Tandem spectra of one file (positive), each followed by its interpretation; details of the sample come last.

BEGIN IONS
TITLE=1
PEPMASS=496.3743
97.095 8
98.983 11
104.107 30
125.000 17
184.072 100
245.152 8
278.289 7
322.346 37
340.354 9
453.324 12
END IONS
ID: Tentative composition C25H55NO6P+. (p = 0.67). Elutes at 5.3 min.
Annotated peaks: m/z 322.346 C22H44N+ (loss of C3H11O6P); m/z 245.152 C16H21O2+; m/z 184.072 C5H15NO4P+; m/z 125.000 C2H6O4P+; m/z 104.107 C5H14NO+; m/z 98.983 H4O4P+

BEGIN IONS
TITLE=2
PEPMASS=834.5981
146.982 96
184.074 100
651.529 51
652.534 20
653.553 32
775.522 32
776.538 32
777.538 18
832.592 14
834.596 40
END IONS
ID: Probably PC 40:6, C48H84NO8P, as [M+H]+. Elutes at 6.3 min.

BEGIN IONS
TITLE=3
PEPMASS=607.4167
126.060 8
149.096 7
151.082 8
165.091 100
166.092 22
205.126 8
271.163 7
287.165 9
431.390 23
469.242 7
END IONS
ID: The ion is C35H59O8+. A better scan would help confirm this. (p = 0.93). Elutes at 5.2 min.
Annotated peaks: m/z 165.091 C10H13O2+; m/z 149.096 C10H13O+

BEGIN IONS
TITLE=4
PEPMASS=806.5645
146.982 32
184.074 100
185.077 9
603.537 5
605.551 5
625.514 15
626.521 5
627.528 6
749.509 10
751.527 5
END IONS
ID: Tentatively the lipid PC 38:6 (C46H80NO8P, [M+H]+). (p = 0.60). Elutes at 6.2 min.
Annotated peaks: m/z 751.527 C43H76O8P+ (loss of C3H5N); m/z 749.509 C43H74O8P+ (loss of C3H7N); m/z 625.514 C34H74O7P+ (loss of C12H7NO); m/z 605.551 C39H73O4+; m/z 184.074 C5H15NO4P+

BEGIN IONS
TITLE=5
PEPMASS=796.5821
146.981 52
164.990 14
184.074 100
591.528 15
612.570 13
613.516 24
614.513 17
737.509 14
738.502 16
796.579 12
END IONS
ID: Likely formula C45H82NO8P ([M+H]+, ion C45H83NO8P+). Likely class: Glycerophospholipids. (p = 0.80). Elutes at 5.2 min.
Annotated peaks: m/z 796.579 C45H83NO8P+ (precursor); m/z 737.509 C42H74O8P+ (loss of C3H9N); m/z 614.513 C39H68NO4+ (loss of C6H15O4P); m/z 613.516 C40H69O4+ (loss of C5H14NO4P); m/z 612.570 C41H74NO2+ (loss of C4H9O6P); m/z 184.074 C5H15NO4P+

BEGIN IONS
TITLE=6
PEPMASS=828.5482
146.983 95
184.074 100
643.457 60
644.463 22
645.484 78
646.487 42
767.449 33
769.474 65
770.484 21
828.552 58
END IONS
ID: Tentative composition C46H80NNaO8P+. A better scan would help confirm this. (p = 0.75). Elutes at 6.3 min.
Annotated peaks: m/z 828.552 C46H80NNaO8P+ (precursor); m/z 770.484 C43H72NaO8P+•; m/z 769.474 C43H71NaO8P+ (loss of C3H9N)

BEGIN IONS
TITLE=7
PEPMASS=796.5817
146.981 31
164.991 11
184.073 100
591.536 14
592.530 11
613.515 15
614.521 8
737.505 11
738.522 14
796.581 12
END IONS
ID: Tentative composition C45H83NO8P+. Elutes at 5.8 min.
Annotated peaks: m/z 738.522 C42H75O8P+•; m/z 592.530 C37H70NO4+; m/z 184.073 C5H15NO4P+

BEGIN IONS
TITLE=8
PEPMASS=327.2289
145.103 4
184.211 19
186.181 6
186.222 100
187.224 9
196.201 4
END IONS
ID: Tentative composition C20H32NaO2+. A better scan would help confirm this. Elutes at 5.6 min.

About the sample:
Species: Mus musculus
MS platform: impact
Genotype: ApoE knockout
Material: feces
Dataset: ApoE-Knockout Mice Hypoxia Antibiotics
